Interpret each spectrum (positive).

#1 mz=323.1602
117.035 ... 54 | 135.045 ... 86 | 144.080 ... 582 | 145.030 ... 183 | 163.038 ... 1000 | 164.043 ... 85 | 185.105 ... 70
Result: Ion C16H23N2O5+, likely [M+H]+ of C16H22N2O5; structure open. A better scan would help confirm this. Confidence 0.73. tR 85 s.

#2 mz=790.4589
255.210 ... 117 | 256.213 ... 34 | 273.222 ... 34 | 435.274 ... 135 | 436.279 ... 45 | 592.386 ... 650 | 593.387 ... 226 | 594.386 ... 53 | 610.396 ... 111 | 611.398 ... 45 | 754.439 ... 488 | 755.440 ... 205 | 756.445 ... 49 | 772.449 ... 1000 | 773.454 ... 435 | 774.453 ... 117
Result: Precursor loses H2O to 772.449, 2 H2O to 754.439, C6H12O6 to 610.396. tR 230 s.

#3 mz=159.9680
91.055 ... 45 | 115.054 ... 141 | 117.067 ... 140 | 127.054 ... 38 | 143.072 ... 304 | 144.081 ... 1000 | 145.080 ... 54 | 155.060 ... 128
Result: No annotation. tR 77 s.

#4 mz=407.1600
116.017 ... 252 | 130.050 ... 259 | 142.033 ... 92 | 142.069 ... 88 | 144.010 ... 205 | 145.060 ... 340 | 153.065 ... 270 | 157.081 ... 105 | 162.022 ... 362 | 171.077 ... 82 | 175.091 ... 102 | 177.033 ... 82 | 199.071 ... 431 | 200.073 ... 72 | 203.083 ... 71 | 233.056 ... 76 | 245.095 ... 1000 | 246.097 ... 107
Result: Best ion formula, uncertain: C15H27N4O7S+. Confidence 0.53. tR 114 s.

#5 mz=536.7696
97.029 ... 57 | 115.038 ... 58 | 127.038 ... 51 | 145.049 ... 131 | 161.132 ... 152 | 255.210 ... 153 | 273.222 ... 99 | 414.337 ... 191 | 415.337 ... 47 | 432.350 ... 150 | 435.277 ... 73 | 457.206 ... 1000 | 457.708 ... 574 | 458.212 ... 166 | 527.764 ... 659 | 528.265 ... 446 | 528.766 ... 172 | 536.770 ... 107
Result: By mass alone: 161.132 C12H17+, 115.038 C5H7O3+, 97.029 C5H5O2+. tR 245 s.

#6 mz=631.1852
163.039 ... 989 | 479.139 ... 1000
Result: Ion C25H36NaO17+, likely [M+Na]+ of C25H36O17; structure open. A better scan would help confirm this. Confidence 0.91. tR 182 s.

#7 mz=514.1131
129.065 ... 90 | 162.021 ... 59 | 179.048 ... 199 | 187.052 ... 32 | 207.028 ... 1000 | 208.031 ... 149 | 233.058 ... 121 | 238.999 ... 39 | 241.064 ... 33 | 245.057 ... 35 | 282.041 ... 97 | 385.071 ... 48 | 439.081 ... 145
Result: Best ion formula, uncertain: C20H24N3O11S+. Class: Carboxylic acids and derivatives. Confidence 0.66. tR 91 s.

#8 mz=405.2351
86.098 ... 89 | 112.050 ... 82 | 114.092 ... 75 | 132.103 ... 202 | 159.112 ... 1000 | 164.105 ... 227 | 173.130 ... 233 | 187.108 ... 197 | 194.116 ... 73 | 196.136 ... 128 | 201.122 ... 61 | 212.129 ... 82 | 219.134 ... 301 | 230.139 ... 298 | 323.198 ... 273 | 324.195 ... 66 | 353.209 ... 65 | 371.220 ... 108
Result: Ion C17H33N4O7+, likely [M+H]+ of C17H32N4O7; structure open. Confidence 0.89. tR 189 s.
Structure candidates for C17H32N4O7 [M+H]+, most likely first: 5% CC(C)CC(NC(=O)C(NC(=O)C(N)CO)C(C)C)C(=O)NC(CO)C(=O)O; 4% CC(C)CC(NC(=O)C(CO)NC(=O)C(NC(=O)C(N)CO)C(C)C)C(=O)O (in silico); 3% CCC(C)C(NC(=O)C(CO)NC(=O)C(NC(=O)C(N)CO)C(C)C)C(=O)O (in silico); 88% not listed

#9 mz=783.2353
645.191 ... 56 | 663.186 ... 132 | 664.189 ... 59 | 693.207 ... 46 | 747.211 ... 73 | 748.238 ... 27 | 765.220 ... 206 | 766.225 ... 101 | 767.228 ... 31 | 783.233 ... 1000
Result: Ion C33H44NaO20+, likely [M+Na]+ of C33H44O20; structure open. This ion alone may not settle the call. Confidence 0.82. tR 207 s.

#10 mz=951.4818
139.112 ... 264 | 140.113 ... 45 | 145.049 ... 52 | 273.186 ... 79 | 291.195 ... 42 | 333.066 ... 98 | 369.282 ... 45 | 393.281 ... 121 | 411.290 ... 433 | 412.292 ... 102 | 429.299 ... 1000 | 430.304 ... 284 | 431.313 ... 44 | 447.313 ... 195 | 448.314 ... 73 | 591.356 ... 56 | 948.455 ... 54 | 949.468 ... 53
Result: Ion C45H75O21+, likely [M+H]+ of C45H74O21; structure open. Class: Steroids and steroid derivatives. Confidence 0.79. tR 261 s.

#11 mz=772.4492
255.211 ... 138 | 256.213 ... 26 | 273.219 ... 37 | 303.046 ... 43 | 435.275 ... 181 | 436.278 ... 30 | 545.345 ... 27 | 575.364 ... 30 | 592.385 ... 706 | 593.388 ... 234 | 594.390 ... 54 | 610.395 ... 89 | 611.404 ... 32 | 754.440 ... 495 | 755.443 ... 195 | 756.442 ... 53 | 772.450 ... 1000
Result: Ion C39H66NO14+, likely [M+H]+ of C39H65NO14; structure open. Class: Steroids and steroid derivatives. Confidence 0.84. tR 219 s.

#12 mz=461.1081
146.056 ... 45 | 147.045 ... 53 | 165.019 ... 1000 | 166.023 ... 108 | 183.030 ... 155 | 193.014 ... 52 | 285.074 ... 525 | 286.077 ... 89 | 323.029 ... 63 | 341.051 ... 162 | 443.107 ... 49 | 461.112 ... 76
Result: Best ion formula, uncertain: C22H21O11+. Confidence 0.70. tR 252 s.

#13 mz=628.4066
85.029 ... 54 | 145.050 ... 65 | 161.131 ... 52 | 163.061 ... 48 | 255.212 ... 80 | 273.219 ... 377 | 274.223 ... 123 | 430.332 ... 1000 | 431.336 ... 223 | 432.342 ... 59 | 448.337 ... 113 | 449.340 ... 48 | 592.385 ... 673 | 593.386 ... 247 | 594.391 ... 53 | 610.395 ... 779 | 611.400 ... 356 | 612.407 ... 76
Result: Precursor loses H2O to 610.395, 2 H2O to 592.385. By mass alone: 85.029 C4H5O2+. tR 231 s.

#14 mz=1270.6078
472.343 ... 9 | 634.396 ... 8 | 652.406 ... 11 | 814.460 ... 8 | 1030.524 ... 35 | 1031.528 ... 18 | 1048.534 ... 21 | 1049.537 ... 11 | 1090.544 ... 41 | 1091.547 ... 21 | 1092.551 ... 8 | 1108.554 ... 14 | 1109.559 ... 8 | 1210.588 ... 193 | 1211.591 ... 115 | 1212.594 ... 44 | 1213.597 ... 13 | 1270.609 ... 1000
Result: Ion C58H96NO29+, likely [M+H]+ of C58H95NO29; structure open. Class: Steroids and steroid derivatives. Confidence 0.89. tR 242 s.
Structure candidates for C58H95NO29 [M+H]+, most likely first: 47% Esculeoside A, CC(=O)OC1CC(COC2OC(CO)C(O)C(O)C2O)CNC12OC1CC3C4CCC5CC(OC6OC(CO)C(OC7OC(CO)C(O)C(OC8OCC(O)C(O)C8O)C7OC7OC(CO)C(O)C(O)C7O)C(O)C6O)CCC5(C)C4CCC3(C)C1C2C; 9% CC(=O)OC1C(OC2OC(CO)C(O)C(O)C2O)C(C)CNC12OC1CC3C4CCC5CC(OC6OC(CO)C(OC7OC(CO)C(O)C(OC8OCC(O)C(O)C8O)C7OC7OC(CO)C(O)C(O)C7O)C(O)C6O)CCC5(C)C4CCC3(C)C1C2C; 9% CC(=O)OC1CC(COC2OC(CO)C(O)C(O)C2O)CNC12OC1CC3C4CCC5CC(OC6OC(CO)C(OC7OC(CO)C(OC8OCC(O)C(O)C8O)C(O)C7OC7OC(CO)C(O)C(O)C7O)C(O)C6O)CCC5(C)C4CCC3(C)C1C2C; 6% CC(=O)OC1CC(COC2OC(CO)C(O)C(O)C2O)CNC12OC1CC3C4CCC5CC(OC6OC(CO)C(OC7OC(CO)C(O)C(O)C7OC7OC(CO)C(O)C(OC8OCC(O)C(O)C8O)C7O)C(O)C6O)CCC5(C)C4CCC3(C)C1C2C; 29% not listed

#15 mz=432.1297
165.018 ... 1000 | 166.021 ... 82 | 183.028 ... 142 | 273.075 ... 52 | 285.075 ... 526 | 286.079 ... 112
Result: Best ion formula, uncertain: C21H22NO9+. A better scan would help confirm this. Confidence 0.69. tR 222 s.

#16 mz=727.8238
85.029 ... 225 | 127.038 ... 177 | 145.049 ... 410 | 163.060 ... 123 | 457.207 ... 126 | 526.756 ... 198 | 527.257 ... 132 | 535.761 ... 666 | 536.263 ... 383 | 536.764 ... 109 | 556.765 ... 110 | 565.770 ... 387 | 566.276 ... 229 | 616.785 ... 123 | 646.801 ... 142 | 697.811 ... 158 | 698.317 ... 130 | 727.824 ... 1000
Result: Precursor loses CH2O to 697.811, C6H10O5 to 565.770. By mass alone: 85.029 C4H5O2+. tR 238 s.

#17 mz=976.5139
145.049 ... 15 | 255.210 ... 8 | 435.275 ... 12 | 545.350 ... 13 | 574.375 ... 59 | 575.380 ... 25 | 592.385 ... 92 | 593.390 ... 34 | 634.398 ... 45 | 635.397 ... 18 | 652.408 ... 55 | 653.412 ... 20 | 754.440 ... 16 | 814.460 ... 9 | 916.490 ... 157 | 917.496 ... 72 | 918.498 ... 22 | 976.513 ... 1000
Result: Precursor loses C2H4O2 to 916.490, C12H20O10 to 652.408. tR 238 s.

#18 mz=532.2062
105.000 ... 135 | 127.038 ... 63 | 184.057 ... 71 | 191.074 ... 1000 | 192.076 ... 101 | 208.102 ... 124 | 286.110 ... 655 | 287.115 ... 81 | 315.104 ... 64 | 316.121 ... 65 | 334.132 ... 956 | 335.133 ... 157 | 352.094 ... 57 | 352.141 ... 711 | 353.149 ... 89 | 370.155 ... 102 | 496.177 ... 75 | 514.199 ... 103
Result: Precursor loses C6H10O5 to 370.155, C6H12O6 to 352.141, C12H20O10 to 208.102. tR 40 s.

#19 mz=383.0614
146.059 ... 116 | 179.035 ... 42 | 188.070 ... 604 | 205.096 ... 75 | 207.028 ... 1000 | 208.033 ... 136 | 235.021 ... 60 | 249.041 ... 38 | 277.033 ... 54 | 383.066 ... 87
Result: Ion C16H15O11+, likely [M+H]+ of C16H14O11; structure open. Confidence 0.88. tR 57 s.

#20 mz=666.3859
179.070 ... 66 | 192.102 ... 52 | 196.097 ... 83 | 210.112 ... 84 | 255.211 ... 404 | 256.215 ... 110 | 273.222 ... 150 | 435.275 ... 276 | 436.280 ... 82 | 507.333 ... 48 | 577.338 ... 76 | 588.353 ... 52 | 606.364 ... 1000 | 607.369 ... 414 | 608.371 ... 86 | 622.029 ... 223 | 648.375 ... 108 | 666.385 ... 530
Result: Best ion formula, uncertain: C35H56NO11+. Confidence 0.59. tR 253 s.
Structure candidates for C35H55NO11 [M+H]+, most likely first: 11% CC(=O)OC1CC(C(=O)O)CNC12OC1CC3C4CCC5CC(OC6OC(CO)C(O)C(O)C6O)CCC5(C)C4CCC3(C)C1C2C (in silico); 89% not listed

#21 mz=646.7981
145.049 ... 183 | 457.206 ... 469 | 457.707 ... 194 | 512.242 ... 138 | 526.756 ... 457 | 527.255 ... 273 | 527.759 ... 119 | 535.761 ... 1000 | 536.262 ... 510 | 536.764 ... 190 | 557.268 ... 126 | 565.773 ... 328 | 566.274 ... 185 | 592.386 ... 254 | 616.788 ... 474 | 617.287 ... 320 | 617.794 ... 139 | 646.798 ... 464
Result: Precursor loses CH2O to 616.788. tR 244 s.

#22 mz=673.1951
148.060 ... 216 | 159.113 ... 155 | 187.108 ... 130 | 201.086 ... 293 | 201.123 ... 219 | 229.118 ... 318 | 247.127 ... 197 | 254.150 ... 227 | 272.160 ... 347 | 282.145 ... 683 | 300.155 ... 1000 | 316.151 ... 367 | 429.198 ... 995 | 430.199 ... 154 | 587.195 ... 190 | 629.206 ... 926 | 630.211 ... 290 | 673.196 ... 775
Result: Precursor loses CO2 to 629.206, C3H2O3 to 587.195. tR 202 s.

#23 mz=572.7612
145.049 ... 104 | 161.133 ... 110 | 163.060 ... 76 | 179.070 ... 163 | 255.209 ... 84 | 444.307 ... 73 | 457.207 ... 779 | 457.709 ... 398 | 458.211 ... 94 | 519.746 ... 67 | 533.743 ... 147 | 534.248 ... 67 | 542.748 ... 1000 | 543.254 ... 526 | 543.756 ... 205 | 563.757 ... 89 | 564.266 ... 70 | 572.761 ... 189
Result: Precursor loses CH2O to 542.748. By mass alone: 161.133 C12H17+. tR 251 s.

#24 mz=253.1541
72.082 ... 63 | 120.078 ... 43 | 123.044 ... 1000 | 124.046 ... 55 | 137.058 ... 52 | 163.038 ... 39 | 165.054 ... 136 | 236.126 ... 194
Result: [M+H]+ of C13H20N2O3, probably N-(4-aminobutyl)-3-(3,4-dihydroxyphenyl)propanimidic acid, NCCCCNC(=O)CCc1ccc(O)c(O)c1. Confidence 0.73. tR 31 s.
Structure candidates for C13H20N2O3 [M+H]+, most likely first: 73% N-(4-aminobutyl)-3-(3,4-dihydroxyphenyl)propanimidic acid, NCCCCNC(=O)CCc1ccc(O)c(O)c1; 27% not listed

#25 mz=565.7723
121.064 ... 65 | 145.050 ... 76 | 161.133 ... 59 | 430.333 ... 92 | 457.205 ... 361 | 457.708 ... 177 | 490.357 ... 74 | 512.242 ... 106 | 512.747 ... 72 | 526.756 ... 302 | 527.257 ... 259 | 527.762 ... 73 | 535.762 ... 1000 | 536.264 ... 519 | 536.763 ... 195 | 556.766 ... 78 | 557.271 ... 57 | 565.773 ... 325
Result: Precursor loses CH2O to 535.762. By mass alone: 161.133 C12H17+. tR 253 s.

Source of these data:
Source given for the study: food metagenome
Acquired on: maXis
Method: dilution 1x
Material: roma tomato with peel
Dataset: GFOP - subsets - Qemistree
Tags: food, global foodomics
